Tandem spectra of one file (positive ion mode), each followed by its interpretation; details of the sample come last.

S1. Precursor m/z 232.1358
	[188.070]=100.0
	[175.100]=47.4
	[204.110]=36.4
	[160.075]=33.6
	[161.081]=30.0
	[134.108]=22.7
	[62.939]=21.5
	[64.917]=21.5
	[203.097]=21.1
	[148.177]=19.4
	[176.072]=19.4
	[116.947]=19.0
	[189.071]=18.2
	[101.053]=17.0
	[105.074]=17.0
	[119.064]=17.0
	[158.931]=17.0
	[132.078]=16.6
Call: [M+H]+ of C14H17NO2; best candidate, uncertain: 7-Diethylamino-4-methylcoumarin, CCN(CC)c1ccc2c(C)cc(=O)oc2c1. Some main peaks are unassigned, so the spectrum may be mixed. tR 5.1 min.

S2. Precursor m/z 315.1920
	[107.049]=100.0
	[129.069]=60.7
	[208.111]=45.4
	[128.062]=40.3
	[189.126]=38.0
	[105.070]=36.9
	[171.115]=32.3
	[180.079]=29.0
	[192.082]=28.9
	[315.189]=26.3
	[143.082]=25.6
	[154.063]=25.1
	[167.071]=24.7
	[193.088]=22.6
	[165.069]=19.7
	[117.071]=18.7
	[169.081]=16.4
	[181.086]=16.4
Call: Best ion formula, uncertain: C19H27N2S+. tR 3.9 min.
Peak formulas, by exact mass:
  105.070 C8H9+
  117.071 C9H9+
  129.069 C10H9+
  154.063 C11H8N+
  165.069 C13H9+
  169.081 C8H13N2S+
  171.115 C13H15+
  180.079 C13H10N+
  192.082 C11H14NS+
  208.111 C15H14N+
  315.189 C19H27N2S+ (precursor)

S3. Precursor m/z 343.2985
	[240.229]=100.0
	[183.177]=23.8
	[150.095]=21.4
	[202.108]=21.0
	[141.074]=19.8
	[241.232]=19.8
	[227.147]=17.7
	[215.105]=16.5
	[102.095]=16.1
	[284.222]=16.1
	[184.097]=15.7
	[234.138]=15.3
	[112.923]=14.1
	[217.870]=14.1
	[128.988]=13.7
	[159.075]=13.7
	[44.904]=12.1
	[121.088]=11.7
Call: Best ion formula, uncertain: C19H39N2O3+. Some main peaks are unassigned, so the spectrum may be mixed. tR 4.7 min.

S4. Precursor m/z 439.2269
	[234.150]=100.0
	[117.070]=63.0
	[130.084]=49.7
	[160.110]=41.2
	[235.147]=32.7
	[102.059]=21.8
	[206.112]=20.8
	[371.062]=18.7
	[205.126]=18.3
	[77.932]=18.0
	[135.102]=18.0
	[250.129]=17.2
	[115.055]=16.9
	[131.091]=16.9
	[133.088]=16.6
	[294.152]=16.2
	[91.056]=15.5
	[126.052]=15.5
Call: Tentatively quinapril, CCOC(=O)C(CCc1ccccc1)NC(C)C(=O)N1Cc2ccccc2CC1C(=O)O or a related isomer (C25H30N2O5, [M+H]+). Likely class: Carboxylic acids and derivatives. tR 4.0 min.
Peak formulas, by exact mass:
  91.056 C7H7+
  115.055 C9H7+
  117.070 C9H9+
  135.102 C6H15O3+
  160.110 C11H14N+
  234.150 C14H20NO2+
  235.147 C18H19+
Ranked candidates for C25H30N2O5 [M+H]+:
  quinapril, CCOC(=O)C(CCc1ccccc1)NC(C)C(=O)N1Cc2ccccc2CC1C(=O)O: 0.58
  CCOC(=O)C(CCc1ccccc1)NC(C)C(=O)N1c2ccccc2CC1C(=O)OC (in silico): 0.04
  something else: 0.38

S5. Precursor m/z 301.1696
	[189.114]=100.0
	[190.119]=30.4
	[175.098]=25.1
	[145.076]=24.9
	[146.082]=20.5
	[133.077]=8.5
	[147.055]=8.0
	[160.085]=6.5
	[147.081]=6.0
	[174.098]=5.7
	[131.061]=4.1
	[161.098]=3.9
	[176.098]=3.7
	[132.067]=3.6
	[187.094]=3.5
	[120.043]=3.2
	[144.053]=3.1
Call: [M+H]+ of C16H20N4O2; best candidate, uncertain: Azapropazone, CCCC1C(=O)N2C(N(C)C)=Nc3ccc(C)cc3N2C1=O. tR 3.5 min.
Peak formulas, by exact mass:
  131.061 C8H7N2+
  133.077 C8H9N2+
  145.076 C9H9N2+
  147.055 C8H7N2O+
  160.085 C9H10N3+
  175.098 C9H11N4+
  189.114 C10H13N4+
Ranked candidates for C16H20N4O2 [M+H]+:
  Azapropazone, CCCC1C(=O)N2C(N(C)C)=Nc3ccc(C)cc3N2C1=O: 0.58
  something else: 0.42

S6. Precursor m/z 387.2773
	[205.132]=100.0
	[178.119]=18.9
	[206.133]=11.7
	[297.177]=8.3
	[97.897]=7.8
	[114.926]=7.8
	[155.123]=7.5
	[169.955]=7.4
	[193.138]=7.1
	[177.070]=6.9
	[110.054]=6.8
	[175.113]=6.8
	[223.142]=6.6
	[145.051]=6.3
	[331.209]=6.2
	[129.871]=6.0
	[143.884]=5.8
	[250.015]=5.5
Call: Best ion formula, uncertain: C20H36N4NaO2+. This scan alone may not settle the call. tR 3.6 min.
Peak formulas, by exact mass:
  145.051 C7H5N4+
  175.113 C12H15O+
  177.070 C14H9+
  178.119 C9H17NNaO+
  331.209 C16H28N4NaO2+

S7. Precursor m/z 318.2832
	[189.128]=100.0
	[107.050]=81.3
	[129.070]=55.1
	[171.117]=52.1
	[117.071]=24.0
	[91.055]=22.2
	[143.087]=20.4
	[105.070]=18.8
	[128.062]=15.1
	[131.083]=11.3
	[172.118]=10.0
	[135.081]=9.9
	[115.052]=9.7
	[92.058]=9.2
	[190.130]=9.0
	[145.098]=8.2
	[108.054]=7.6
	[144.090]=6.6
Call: Best ion formula, uncertain: C21H36NO+. tR 4.1 min.
Peak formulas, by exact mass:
  91.055 C7H7+
  105.070 C8H9+
  107.050 C7H7O+
  115.052 C9H7+
  117.071 C9H9+
  129.070 C10H9+
  131.083 C10H11+
  135.081 C9H11O+
  143.087 C11H11+
  171.117 C13H15+
  189.128 C13H17O+

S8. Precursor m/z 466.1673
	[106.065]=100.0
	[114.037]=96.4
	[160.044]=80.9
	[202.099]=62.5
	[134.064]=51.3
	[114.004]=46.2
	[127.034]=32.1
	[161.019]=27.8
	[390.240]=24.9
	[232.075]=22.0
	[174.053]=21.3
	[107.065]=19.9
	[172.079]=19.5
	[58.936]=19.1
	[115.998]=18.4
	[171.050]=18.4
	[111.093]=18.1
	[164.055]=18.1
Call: [M+H]+ of C21H27N3O7S; probably bacampicillin, CCOC(=O)OC(C)OC(=O)C1N2C(=O)C(NC(=O)C(N)c3ccccc3)C2SC1(C)C or a near isomer. tR 3.9 min.
Peak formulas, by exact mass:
  106.065 C7H8N+
  107.065 C3H11N2S+
  111.093 C6H11N2+
  114.037 C5H8NS+
  115.998 C3H2NO4+
  134.064 C5H12NOS+
  160.044 C6H10NO2S+
  161.019 C4H5N2O5+
  164.055 C5H10NO5+
  171.050 C4H11O7+
  172.079 C8H14NOS+
  174.053 C10H8NO2+
Ranked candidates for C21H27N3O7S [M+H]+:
  bacampicillin, CCOC(=O)OC(C)OC(=O)C1N2C(=O)C(NC(=O)C(N)c3ccccc3)C2SC1(C)C: 0.79
  CC(C)OC(=O)OCOC(=O)C1N2C(=O)C(NC(=O)C(N)c3ccccc3)C2SC1(C)C: 0.04
  something else: 0.17

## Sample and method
Mass spectrometer: maXis
Dose: 10 µM
Run type: standard
Extract: methanol
Title: NIH Pharmacologically Active Library
